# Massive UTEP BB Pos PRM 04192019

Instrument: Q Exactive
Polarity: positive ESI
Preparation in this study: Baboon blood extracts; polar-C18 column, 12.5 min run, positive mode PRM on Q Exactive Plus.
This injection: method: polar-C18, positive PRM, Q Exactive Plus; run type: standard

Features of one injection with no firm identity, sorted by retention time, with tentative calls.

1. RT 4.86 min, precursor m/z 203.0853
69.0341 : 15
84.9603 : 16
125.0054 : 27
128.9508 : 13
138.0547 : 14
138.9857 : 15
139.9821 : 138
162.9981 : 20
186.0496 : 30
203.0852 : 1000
By mass alone: 69.0341 C4H5O+.

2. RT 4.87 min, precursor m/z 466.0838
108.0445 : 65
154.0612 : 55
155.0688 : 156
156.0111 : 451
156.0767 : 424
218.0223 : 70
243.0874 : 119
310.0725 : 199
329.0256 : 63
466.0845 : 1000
[M+H]+ of C18H19N5O6S2; best candidate, uncertain: COc1cc(NS(=O)(=O)c2ccc(NS(=O)(=O)c3ccc(N)cc3)cc2)nc(OC)n1. (p = 0.62).
Assigned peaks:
  466.0845 = C18H20N5O6S2+ precursor
  329.0256 = C12H13N2O5S2+ (C6H7N3O lost)
  156.0767 = C6H10N3O2+
  156.0111 = C6H6NO2S+
  155.0688 = C6H9N3O2+•
  154.0612 = C6H8N3O2+
  108.0445 = C6H6NO+
Ranked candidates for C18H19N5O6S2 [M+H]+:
  COc1cc(NS(=O)(=O)c2ccc(NS(=O)(=O)c3ccc(N)cc3)cc2)nc(OC)n1, p=0.62
  COc1ncnc(NS(=O)(=O)c2ccc(NS(=O)(=O)c3ccc(N)cc3)cc2)c1OC, p=0.08
  not listed, p=0.30

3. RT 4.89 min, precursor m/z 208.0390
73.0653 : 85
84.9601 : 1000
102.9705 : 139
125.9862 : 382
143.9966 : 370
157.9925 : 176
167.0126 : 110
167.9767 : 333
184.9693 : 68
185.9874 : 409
Likely inorganic or metal-containing ion. A better scan would help confirm this. (p = 0.76)

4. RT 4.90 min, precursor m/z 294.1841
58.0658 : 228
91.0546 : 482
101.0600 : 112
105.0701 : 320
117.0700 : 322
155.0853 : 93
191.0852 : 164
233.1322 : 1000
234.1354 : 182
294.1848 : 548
[M+H]+ of C20H23NO, probably Amitriptylinoxide, C[N+](C)([O-])CCC=C1c2ccccc2CCc2ccccc21. Likely class: Dibenzocycloheptenes. (p = 0.81).
Assigned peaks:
  294.1848 = C20H24NO+ precursor
  233.1322 = C18H17+ (piece *CCC=C1c2ccccc2CCc2ccccc21)
  191.0852 = C15H11+ (C5H13NO lost)
  155.0853 = C12H11+ (C8H13NO lost)
  117.0700 = C9H9+ (C11H15NO lost)
  105.0701 = C8H9+ (C12H15NO lost)
  91.0546 = C7H7+ benzyl/tropylium
  58.0658 = C3H8N+ dimethyliminium
Ranked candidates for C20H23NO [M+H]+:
  Amitriptylinoxide, C[N+](C)([O-])CCC=C1c2ccccc2CCc2ccccc21, p=0.81
  not listed, p=0.19

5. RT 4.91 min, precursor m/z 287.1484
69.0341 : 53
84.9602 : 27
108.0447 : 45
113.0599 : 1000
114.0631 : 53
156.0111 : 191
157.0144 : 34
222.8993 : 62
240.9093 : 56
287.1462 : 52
Best ion formula, uncertain: C14H23O6+. The call may need more than this one scan. (p = 0.68).
Assigned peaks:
  287.1462 = C14H23O6+ precursor
  113.0599 = C6H9O2+ (C8H14O4 lost)
  69.0341 = C4H5O+
Ranked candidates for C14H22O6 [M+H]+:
  C=C(C)C(=O)OCCOCCOCCOC(=O)C(=C)C, p=0.41
  not listed, p=0.59

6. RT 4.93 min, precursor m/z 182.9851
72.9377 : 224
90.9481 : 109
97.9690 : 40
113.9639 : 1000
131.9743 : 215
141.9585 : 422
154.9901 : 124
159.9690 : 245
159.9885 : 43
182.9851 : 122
Likely inorganic or metal-containing ion. (p = 0.80)

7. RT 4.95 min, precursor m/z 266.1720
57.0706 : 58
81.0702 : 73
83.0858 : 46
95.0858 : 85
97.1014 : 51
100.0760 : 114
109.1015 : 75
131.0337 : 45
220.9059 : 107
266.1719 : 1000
C13H25NNaO3+; most likely C13H25NO3 as [M+Na]+. No structure assigned. Likely class: Fatty Acyls. This ion alone may not settle the call. (p = 0.89).
Assigned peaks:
  266.1719 = C13H25NNaO3+ precursor
  109.1015 = C8H13+ (C5H12NNaO3 lost)
  100.0760 = C5H10NO+ (C8H15NaO2 lost)
  97.1014 = C7H13+ (C6H12NNaO3 lost)
  95.0858 = C7H11+ (C6H14NNaO3 lost)
  83.0858 = C6H11+ (C7H14NNaO3 lost)
  81.0702 = C6H9+ (C7H16NNaO3 lost)
  57.0706 = C4H9+

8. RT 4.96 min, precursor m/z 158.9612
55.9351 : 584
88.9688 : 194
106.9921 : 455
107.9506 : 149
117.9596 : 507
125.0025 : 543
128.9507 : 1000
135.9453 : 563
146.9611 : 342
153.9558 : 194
Reads as iron adduct ion (FeC3H5NO3+). (p = 0.95)

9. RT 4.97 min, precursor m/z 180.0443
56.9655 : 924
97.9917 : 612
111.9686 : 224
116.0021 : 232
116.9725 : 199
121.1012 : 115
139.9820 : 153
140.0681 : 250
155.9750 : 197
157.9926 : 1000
Unknown.

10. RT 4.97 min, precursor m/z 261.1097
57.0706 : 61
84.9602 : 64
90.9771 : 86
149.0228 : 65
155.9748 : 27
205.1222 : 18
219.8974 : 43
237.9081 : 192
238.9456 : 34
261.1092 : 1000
Likely inorganic or metal-containing ion. (p = 0.80)

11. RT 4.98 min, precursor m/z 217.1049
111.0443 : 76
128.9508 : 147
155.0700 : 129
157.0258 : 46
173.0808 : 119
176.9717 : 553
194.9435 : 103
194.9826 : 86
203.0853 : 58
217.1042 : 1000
Likely inorganic or metal-containing ion. (p = 0.80)

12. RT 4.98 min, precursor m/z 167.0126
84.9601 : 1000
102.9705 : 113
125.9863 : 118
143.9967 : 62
Likely inorganic or metal-containing ion. (p = 0.80)

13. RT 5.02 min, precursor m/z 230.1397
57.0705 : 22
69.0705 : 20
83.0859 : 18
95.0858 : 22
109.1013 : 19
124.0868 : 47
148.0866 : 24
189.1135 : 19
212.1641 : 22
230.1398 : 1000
Best ion formula, uncertain: C12H16N5+. (p = 0.61).
Assigned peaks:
  230.1398 = C12H16N5+ precursor
  189.1135 = C10H13N4+ (C2H3N lost)
  148.0866 = C8H10N3+ (C4H6N2 lost)
  124.0868 = C6H10N3+ (C6H6N2 lost)
  109.1013 = C8H13+ (C4H3N5 lost)
  95.0858 = C7H11+ (C5H5N5 lost)
  83.0859 = C6H11+ (C6H5N5 lost)
  69.0705 = C5H9+ (C7H7N5 lost)
  57.0705 = C4H9+ (C8H7N5 lost)

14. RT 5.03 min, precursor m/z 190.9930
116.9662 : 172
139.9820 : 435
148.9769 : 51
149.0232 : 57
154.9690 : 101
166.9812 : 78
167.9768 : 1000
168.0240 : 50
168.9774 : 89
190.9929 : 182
Likely inorganic or metal-containing ion. (p = 0.80)

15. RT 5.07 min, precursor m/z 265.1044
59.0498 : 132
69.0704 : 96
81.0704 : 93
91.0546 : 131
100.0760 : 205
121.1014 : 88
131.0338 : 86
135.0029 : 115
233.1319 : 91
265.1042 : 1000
By mass alone: 121.1014 C9H13+, 100.0760 C5H10NO+, 91.0546 C7H7+, 81.0704 C6H9+, 69.0704 C5H9+, 59.0498 C3H7O+.
